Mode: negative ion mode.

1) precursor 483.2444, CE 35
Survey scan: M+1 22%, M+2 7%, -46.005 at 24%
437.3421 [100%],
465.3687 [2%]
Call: Ion formula probably C21H39O12-. Another ion of the same compound would help confirm this. Much of the strong signal is not assigned to this ion. Retention time: 53.5 min.

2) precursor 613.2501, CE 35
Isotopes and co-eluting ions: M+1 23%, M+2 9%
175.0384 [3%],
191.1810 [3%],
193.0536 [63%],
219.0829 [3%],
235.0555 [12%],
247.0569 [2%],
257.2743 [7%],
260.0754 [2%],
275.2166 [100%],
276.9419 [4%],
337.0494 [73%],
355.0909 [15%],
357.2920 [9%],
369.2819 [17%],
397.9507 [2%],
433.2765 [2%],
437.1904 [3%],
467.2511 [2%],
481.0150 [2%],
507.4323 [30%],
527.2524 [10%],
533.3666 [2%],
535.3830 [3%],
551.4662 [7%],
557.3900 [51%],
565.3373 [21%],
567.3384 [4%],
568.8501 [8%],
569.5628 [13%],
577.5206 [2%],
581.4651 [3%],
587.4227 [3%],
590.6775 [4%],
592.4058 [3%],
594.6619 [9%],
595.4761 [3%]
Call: Ranked ion formulas (unconfirmed): C24H46N4O8PS2- (55% of fragment height). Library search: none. Retention time: 53.5 min.

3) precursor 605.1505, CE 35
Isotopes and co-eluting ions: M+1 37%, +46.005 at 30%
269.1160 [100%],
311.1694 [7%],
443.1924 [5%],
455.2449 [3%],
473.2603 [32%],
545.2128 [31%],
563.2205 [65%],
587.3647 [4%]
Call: Ion formula probably C28H29O15-. This scan alone may not settle the call. Much of the strong signal is not assigned to this ion. Retention time: 53.5 min.

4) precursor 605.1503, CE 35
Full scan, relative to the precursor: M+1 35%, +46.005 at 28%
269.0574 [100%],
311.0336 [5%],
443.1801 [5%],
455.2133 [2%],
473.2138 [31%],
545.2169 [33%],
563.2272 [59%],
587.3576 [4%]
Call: Ion formula probably C28H29O15-. This scan alone may not settle the call. Much of the strong signal is not assigned to this ion. Retention time: 53.6 min.

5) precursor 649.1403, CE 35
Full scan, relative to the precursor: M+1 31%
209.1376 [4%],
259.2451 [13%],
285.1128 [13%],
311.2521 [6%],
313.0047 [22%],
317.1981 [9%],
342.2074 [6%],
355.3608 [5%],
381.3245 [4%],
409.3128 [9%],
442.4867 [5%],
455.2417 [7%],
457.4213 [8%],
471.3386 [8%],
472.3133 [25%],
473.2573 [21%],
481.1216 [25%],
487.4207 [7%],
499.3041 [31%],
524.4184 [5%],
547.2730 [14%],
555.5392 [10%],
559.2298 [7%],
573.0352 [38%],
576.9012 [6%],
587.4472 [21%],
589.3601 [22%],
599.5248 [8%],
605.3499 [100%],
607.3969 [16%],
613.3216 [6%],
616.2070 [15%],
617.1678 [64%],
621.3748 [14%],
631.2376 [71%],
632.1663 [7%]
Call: Ion formula probably C29H29O17-. Much of the strong signal is not assigned to this ion. Retention time: 53.8 min.

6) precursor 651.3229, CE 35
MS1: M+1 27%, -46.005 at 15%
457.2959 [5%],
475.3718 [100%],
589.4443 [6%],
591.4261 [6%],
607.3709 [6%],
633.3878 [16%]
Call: Ranked ion formulas (unconfirmed): C34H53O8P2- (46% of fragment height). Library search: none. Retention time: 54.1 min.

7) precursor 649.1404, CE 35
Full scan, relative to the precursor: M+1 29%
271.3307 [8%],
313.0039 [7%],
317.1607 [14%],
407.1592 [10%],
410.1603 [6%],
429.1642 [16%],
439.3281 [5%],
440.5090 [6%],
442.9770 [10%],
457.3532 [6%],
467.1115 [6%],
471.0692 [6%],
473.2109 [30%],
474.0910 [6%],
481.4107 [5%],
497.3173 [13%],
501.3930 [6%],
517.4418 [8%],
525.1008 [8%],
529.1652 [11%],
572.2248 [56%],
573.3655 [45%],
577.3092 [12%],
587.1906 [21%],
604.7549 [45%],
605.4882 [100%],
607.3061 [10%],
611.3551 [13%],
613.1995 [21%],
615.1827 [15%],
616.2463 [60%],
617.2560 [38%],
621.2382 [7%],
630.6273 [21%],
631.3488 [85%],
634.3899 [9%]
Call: Ion formula probably C29H29O17-. Much of the strong signal is not assigned to this ion. Retention time: 54.2 min.

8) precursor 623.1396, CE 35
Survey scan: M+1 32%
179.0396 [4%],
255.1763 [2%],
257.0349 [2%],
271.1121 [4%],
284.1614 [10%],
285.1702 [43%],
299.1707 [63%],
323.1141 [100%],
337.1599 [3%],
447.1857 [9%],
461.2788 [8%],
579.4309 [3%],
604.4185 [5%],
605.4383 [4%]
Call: Ion formula probably C31H27O14-. Retention time: 54.4 min.

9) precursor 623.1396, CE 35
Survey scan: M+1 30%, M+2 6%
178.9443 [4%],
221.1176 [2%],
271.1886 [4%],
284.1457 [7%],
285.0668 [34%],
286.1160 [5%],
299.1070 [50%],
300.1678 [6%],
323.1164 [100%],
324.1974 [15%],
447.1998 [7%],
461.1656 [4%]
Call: Ion formula probably C31H27O14-. This scan alone may not settle the call. Retention time: 54.4 min.

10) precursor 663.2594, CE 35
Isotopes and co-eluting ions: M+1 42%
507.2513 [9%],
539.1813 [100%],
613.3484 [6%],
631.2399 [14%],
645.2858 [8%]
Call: Ranked ion formulas (unconfirmed): C32H43N2O11S- (59% of fragment height). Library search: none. Retention time: 54.5 min.

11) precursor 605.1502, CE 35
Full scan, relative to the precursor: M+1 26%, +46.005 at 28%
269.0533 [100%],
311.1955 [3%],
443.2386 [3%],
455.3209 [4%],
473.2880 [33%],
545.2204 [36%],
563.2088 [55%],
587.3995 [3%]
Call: Ion formula probably C28H29O15-. This scan alone may not settle the call. Much of the strong signal is not assigned to this ion. Retention time: 54.8 min.

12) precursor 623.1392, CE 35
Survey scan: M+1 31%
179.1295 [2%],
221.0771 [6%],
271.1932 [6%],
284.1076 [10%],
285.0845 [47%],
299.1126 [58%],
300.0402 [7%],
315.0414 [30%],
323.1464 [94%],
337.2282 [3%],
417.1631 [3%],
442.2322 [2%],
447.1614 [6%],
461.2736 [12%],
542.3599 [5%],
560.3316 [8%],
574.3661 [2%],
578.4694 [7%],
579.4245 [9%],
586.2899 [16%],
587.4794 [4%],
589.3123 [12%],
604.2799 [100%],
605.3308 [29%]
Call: Ion formula probably C31H27O14-. This scan alone may not settle the call. Retention time: 54.8 min.

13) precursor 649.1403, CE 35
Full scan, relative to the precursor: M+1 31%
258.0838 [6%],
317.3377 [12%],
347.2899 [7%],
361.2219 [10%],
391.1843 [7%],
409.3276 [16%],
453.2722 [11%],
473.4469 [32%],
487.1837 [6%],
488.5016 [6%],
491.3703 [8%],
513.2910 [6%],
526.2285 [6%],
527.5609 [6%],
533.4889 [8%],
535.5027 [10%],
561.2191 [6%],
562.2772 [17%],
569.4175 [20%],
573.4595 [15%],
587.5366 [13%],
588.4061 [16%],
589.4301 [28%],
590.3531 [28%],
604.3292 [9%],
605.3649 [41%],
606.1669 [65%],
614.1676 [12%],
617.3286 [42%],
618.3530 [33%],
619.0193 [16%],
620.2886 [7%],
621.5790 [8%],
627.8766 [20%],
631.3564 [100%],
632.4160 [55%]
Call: Ion formula probably C29H29O17-. Much of the strong signal is not assigned to this ion. Retention time: 54.9 min.

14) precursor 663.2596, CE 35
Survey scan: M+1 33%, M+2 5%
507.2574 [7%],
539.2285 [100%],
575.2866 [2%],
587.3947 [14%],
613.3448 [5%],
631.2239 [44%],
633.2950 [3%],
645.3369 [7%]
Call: Ranked ion formulas (unconfirmed): C32H43N2O11S- (67% of fragment height). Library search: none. Retention time: 54.9 min.

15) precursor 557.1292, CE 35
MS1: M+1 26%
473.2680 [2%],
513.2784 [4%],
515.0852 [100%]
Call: Ranked ion formulas (unconfirmed): C27H25O13- (57% of fragment height). If right, neutral C27H26O13, [M-H]-. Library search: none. Retention time: 55.0 min.

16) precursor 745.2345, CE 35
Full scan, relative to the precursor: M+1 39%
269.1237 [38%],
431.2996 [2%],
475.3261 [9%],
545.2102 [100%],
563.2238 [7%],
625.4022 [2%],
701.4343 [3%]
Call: Ranked ion formulas (unconfirmed): C28H47N2O17P2- (89% of fragment height). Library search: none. Retention time: 55.3 min.

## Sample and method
Listed for the study as a whole: Petroselinum crispum, blank sample
Mass spectrometer: LTQ-FT (Thermo Fisher Scientific)
Sample: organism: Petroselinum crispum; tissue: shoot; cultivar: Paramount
Study: LC-MS analysis of parsley
